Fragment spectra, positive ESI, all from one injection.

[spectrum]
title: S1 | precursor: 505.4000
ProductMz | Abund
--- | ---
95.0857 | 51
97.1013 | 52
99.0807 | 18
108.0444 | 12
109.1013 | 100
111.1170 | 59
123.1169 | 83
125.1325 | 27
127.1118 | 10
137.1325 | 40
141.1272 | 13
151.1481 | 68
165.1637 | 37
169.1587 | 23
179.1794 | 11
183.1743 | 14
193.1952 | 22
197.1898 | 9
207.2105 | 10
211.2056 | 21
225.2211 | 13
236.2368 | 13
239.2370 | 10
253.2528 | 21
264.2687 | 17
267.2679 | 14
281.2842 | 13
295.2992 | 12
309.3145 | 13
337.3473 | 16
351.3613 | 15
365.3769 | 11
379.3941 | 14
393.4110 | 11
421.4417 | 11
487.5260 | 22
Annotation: Small ions: 125.1325 C9H17+, 111.1170 C8H15+, 97.1013 C7H13+, 95.0857 C7H11+. Formula candidates: C30H53N2O4+, score 0.25. Retention 65.0 min.

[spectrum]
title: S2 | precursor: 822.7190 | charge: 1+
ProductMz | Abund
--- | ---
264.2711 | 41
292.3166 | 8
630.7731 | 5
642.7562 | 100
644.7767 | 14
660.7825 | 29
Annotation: Ion formula C50H96NO7+; adduct and structure open. This scan alone may not settle the call. Some main peaks are unassigned, so the spectrum may be mixed. Retention 65.1 min.

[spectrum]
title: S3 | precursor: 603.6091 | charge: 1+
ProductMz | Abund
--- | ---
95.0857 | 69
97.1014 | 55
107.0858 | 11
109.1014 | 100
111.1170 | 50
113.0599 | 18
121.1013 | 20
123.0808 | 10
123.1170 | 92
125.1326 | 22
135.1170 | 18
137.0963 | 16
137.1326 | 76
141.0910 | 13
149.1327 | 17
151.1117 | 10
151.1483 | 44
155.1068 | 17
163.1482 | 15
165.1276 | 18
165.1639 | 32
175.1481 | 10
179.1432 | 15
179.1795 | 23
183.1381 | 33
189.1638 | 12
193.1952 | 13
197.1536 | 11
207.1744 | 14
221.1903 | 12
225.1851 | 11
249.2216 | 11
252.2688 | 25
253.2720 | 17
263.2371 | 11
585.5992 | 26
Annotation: Losses from the precursor: H2O to 585.5992. Formula candidates: C41H79O2+, score 0.86. Assuming C41H79O2+: assigned ions: 585.5992 C41H77O+, 263.2371 C18H31O+, 249.2216 C17H29O+, 225.1851 C14H25O2+, 221.1903 C15H25O+, 207.1744 C14H23O+, 197.1536 C12H21O2+, 193.1952 C14H25+, 189.1638 C14H21+, 183.1381 C11H19O2+, 179.1795 C13H23+, 179.1432 C12H19O+, 175.1481 C13H19+, 165.1639 C12H21+, 165.1276 C11H17O+, 163.1482 C12H19+, 155.1068 C9H15O2+, 151.1483 C11H19+, 151.1117 C10H15O+, 149.1327 C11H17+, 141.0910 C8H13O2+, 137.1326 C10H17+, 137.0963 C9H13O+, 135.1170 C10H15+, 125.1326 C9H17+, 123.1170 C9H15+, 123.0808 C8H11O+, 121.1013 C9H13+, 113.0599 C6H9O2+, 111.1170 C8H15+, 109.1014 C8H13+, 107.0858 C8H11+, 97.1014 C7H13+, 95.0857 C7H11+. Retention 65.2 min.

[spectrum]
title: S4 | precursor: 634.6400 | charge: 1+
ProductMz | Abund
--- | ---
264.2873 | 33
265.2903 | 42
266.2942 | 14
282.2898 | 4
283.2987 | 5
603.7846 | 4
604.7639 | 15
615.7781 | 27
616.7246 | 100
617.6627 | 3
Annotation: Ion formula probably C42H82NO2+. What was isolated is the M+2 isotope of that ion. Retention 65.3 min.

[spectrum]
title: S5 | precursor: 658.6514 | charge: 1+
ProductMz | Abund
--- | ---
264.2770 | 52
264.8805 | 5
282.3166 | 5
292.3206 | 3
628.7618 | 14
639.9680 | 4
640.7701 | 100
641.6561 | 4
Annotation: Ion formula C44H84NO2+; adduct and structure open. This scan alone may not settle the call. Some main peaks are unassigned, so the spectrum may be mixed. Retention 65.4 min.

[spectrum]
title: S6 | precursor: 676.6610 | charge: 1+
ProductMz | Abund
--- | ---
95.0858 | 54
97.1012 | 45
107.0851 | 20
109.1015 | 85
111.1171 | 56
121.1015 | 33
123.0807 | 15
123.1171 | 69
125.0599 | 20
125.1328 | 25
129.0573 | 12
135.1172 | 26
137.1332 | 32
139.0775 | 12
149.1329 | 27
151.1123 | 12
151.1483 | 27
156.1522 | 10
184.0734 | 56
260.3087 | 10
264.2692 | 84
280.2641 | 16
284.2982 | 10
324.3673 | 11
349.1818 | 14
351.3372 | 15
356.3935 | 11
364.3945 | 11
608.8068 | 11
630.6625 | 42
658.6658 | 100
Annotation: Small ions: 151.1483 C11H19+, 149.1329 C11H17+, 137.1332 C10H17+, 135.1172 C10H15+, 125.1328 C9H17+, 123.1171 C9H15+, 121.1015 C9H13+, 111.1171 C8H15+, 109.1015 C8H13+, 97.1012 C7H13+, 95.0858 C7H11+. Retention 65.4 min.

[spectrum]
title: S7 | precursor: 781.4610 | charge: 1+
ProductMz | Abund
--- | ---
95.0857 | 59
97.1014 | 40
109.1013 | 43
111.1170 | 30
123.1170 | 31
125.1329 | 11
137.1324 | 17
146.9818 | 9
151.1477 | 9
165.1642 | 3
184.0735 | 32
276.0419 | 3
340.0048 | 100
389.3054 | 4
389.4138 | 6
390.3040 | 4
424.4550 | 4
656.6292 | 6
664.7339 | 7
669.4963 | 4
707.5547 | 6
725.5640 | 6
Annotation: Small ions: 125.1329 C9H17+, 123.1170 C9H15+, 111.1170 C8H15+, 109.1013 C8H13+, 97.1014 C7H13+, 95.0857 C7H11+. Retention 65.4 min.

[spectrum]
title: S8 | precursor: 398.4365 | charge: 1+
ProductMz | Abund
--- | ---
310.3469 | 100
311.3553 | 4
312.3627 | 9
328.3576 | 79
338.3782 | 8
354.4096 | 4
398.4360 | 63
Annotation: Ion formula probably C26H56NO+. This scan alone may not settle the call. Estimated probability 0.77. Retention 65.7 min.
Peaks:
- m/z 398.4360 C26H56NO+ precursor
- m/z 338.3782 C23H48N+ loss of C3H8O
- m/z 328.3576 C21H46NO+ loss of C5H10
- m/z 312.3627 C21H46N+ loss of C5H10O
- m/z 310.3469 C21H44N+ loss of C5H12O

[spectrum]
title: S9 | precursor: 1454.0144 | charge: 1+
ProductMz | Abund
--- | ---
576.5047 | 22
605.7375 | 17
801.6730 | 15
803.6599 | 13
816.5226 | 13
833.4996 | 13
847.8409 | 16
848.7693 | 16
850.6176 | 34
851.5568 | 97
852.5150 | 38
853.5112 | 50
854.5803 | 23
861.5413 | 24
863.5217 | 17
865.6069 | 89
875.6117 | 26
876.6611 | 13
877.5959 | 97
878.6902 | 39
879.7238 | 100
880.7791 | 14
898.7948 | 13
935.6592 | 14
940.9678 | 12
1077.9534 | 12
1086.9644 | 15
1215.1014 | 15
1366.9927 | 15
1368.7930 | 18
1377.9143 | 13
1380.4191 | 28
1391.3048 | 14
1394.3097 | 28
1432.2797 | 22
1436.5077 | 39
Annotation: Ion formula probably C81H147O17P2+. This ion alone may not settle the call. Some main peaks are unassigned, so the spectrum may be mixed. Retention 66.0 min.

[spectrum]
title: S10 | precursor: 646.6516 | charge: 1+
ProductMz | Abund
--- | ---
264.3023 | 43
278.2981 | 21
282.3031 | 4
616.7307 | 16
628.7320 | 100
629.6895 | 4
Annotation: Ion formula C43H84NO2+; adduct and structure open. This scan alone may not settle the call. Some main peaks are unassigned, so the spectrum may be mixed. Retention 66.1 min.

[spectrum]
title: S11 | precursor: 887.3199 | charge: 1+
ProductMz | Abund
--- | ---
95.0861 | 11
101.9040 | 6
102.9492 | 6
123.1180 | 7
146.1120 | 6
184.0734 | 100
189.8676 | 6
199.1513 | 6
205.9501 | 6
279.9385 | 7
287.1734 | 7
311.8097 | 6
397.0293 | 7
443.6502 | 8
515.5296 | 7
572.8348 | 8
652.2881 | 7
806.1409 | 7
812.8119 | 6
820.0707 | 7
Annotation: Small ions: 123.1180 C9H15+, 95.0861 C7H11+. Retention 66.2 min.

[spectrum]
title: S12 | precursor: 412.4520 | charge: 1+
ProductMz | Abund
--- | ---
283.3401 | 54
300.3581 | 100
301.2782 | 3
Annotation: Ion formula C27H58NO+; adduct and structure open. This scan alone may not settle the call. Some main peaks are unassigned, so the spectrum may be mixed. Retention 66.2 min.

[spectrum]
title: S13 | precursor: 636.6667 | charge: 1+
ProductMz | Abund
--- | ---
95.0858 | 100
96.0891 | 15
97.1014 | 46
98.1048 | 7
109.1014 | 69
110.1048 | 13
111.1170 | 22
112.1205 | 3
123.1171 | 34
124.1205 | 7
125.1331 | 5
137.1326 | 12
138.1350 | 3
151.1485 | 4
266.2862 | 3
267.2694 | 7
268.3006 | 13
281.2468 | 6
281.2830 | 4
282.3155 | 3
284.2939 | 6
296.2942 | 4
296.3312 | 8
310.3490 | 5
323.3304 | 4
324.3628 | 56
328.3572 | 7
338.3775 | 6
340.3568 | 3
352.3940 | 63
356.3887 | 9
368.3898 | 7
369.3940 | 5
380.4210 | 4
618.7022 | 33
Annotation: Ion C42H86NO2+, likely [M+H]+ of C42H85NO2; structure open. Estimated probability 0.85. Retention 66.4 min.
Peaks:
- m/z 368.3898 C24H50NO+
- m/z 356.3887 C23H50NO+
- m/z 352.3940 C24H50N+
- m/z 338.3775 C23H48N+
- m/z 328.3572 C21H46NO+
- m/z 324.3628 C22H46N+
- m/z 323.3304 C22H43O+
- m/z 310.3490 C21H44N+
- m/z 296.3312 C20H42N+
- m/z 284.2939 C18H38NO+
- m/z 281.2830 C19H37O+
- m/z 281.2468 C18H33O2+
- m/z 268.3006 C18H38N+
- m/z 267.2694 C18H35O+
- m/z 151.1485 C11H19+
- m/z 137.1326 C10H17+
- m/z 125.1331 C9H17+
- m/z 123.1171 C9H15+
- m/z 111.1170 C8H15+
- m/z 109.1014 C8H13+
- m/z 97.1014 C7H13+
- m/z 95.0858 C7H11+

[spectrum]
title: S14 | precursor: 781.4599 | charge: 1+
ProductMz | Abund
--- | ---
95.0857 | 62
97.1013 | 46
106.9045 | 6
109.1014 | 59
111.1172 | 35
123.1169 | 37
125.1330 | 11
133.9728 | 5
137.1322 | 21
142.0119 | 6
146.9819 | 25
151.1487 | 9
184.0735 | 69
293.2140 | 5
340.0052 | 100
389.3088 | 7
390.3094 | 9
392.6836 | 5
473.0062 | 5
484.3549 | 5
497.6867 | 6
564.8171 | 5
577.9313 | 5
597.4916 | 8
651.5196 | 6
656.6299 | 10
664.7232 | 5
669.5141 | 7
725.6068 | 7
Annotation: Small ions: 151.1487 C11H19+, 125.1330 C9H17+, 111.1172 C8H15+, 109.1014 C8H13+, 97.1013 C7H13+, 95.0857 C7H11+. Retention 66.5 min.

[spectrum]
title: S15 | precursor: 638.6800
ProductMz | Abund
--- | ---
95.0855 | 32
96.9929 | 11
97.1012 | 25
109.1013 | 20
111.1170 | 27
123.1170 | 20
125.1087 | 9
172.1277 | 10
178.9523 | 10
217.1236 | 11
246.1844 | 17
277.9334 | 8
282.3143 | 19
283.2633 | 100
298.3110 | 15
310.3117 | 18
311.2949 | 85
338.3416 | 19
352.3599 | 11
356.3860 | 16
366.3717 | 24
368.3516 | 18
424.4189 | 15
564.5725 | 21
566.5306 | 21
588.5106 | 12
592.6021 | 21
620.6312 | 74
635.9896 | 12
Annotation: Ion formula probably C42H88NO2+. This scan alone may not settle the call. Estimated probability 0.77. Retention 66.5 min.
Peaks:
- m/z 356.3860 C23H50NO+
- m/z 338.3416 C22H44NO+
- m/z 311.2949 C20H39O2+
- m/z 310.3117 C20H40NO+
- m/z 298.3110 C19H40NO+
- m/z 283.2633 C18H35O2+
- m/z 282.3143 C19H40N+
- m/z 123.1170 C9H15+
- m/z 111.1170 C8H15+
- m/z 109.1013 C8H13+
- m/z 97.1012 C7H13+
- m/z 95.0855 C7H11+

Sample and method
Species: Homo sapiens
Instrument: LTQ Orbitrap Velos
Study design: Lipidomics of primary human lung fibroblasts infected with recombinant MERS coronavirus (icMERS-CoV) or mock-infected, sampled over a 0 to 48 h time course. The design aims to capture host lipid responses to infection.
Sample metadata: treatment: icMERS-CoV infection; material: primary lung fibroblasts; time: 12 h; method: lipidomics LC-MS/MS, HSST3 column, positive mode
Title: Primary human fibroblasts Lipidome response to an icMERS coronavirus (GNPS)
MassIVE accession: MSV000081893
